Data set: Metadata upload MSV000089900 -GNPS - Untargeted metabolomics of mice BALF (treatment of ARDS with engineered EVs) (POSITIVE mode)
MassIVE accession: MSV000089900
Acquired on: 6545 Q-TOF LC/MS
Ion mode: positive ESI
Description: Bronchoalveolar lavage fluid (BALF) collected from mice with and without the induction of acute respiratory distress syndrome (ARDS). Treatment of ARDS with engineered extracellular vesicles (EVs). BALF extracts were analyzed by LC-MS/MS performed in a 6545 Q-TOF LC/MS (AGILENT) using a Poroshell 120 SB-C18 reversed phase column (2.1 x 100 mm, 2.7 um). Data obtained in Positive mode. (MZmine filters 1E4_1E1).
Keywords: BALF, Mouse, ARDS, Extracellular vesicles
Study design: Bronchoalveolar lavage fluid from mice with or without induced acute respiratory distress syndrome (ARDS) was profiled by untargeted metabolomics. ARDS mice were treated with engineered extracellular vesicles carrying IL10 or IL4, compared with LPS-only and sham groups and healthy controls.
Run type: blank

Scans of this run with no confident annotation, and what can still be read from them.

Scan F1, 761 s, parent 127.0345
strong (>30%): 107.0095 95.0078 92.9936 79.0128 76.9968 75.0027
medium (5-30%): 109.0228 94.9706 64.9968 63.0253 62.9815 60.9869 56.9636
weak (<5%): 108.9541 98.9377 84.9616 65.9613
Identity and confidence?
Probably not a sample metabolite as such: magnesium adduct ion, MgC3H7N2O2+.

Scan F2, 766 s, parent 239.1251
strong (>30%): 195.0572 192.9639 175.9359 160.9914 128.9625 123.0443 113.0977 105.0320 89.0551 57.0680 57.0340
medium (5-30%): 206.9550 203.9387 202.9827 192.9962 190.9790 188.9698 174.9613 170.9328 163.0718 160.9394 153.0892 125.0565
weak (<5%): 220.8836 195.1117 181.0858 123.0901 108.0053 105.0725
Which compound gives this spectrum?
No confident formula. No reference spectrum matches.

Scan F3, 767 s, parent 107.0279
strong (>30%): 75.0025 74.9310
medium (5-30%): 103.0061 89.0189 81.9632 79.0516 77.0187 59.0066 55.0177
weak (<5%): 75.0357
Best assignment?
Losses from the precursor: CH4O to 75.0025. No confident formula. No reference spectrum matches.

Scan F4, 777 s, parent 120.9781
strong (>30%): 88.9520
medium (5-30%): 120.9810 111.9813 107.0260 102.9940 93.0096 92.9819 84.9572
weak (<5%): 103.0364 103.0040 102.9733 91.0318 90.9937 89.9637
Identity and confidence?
Losses from the precursor: CH4O to 88.9520. Ranked ion formulas (unconfirmed): C3H5OS2+ (score 0.16, explains 33%). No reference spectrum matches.

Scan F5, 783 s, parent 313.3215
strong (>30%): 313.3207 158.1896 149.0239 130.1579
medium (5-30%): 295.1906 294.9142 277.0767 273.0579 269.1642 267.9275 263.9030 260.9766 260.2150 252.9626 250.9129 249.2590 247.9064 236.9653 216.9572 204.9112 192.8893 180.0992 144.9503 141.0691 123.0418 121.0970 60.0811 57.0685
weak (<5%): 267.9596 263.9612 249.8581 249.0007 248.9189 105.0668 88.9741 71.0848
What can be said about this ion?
No confident formula. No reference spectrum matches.

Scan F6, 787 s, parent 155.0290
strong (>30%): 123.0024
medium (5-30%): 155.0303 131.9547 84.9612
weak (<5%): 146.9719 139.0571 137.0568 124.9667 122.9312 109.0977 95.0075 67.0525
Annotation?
Losses from the precursor: CH4O to 123.0024. Ranked ion formulas (unconfirmed): C6H7N2OS+ (score 0.08, explains 33%). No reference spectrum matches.

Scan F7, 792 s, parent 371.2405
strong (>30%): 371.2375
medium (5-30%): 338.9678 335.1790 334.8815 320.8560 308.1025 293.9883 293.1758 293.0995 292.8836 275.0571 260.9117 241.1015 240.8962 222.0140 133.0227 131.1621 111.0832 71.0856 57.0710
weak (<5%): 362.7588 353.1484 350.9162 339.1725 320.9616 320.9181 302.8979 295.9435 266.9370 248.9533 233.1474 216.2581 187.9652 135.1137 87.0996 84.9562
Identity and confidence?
No confident formula. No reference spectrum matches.

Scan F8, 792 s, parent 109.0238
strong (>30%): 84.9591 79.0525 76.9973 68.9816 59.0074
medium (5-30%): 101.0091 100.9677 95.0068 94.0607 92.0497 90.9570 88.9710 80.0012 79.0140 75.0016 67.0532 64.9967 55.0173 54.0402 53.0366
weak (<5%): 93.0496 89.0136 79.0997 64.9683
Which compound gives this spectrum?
Losses from the precursor: CH2O to 79.0140, CH4O to 76.9973. No confident formula. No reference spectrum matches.

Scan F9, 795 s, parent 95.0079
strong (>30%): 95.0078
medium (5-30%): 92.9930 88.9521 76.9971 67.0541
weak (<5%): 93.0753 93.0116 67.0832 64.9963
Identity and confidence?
Losses from the precursor: H2O to 76.9971, CH2O to 64.9963. No confident formula. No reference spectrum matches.

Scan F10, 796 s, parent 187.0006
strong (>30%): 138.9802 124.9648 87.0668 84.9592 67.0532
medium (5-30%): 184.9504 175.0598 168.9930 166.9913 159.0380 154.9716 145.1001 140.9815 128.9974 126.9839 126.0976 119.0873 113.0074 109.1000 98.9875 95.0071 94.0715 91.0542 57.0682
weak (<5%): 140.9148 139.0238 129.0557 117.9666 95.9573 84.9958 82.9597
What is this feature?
Ion formula probably C3H8O7P+. Much of the strong signal is not assigned to this ion.

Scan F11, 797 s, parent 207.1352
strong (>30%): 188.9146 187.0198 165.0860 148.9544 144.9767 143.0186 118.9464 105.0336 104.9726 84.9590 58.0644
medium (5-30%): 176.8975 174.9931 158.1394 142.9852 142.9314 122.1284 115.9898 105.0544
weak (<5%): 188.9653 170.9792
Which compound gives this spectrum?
No confident formula. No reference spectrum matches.

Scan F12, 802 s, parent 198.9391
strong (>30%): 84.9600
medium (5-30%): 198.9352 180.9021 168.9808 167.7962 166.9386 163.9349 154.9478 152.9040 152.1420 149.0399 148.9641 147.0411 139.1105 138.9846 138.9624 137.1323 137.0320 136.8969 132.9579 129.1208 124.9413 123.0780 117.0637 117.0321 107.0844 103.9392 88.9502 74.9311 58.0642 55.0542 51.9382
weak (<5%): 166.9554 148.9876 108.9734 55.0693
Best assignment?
No confident formula. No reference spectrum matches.

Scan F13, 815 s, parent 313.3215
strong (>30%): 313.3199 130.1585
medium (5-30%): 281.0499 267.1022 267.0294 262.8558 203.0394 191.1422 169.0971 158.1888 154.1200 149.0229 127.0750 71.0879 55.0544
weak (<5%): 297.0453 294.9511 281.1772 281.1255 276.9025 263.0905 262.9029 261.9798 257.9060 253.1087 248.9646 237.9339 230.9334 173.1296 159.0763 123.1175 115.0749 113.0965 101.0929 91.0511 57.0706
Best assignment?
Ion formula probably C19H41N2O+.

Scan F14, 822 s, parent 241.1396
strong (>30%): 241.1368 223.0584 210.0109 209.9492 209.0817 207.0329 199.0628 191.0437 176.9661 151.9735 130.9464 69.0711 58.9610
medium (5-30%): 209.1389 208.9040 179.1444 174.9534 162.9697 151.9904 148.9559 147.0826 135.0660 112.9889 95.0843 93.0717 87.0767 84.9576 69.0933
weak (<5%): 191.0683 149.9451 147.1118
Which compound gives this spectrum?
No confident formula. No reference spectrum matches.

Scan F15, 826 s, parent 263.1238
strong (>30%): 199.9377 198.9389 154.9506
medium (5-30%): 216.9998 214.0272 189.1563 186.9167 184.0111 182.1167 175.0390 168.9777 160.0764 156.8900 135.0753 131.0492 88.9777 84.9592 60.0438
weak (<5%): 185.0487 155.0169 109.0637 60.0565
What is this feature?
Losses from the precursor: C8H13NO5 to 60.0438. No confident formula. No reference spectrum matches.
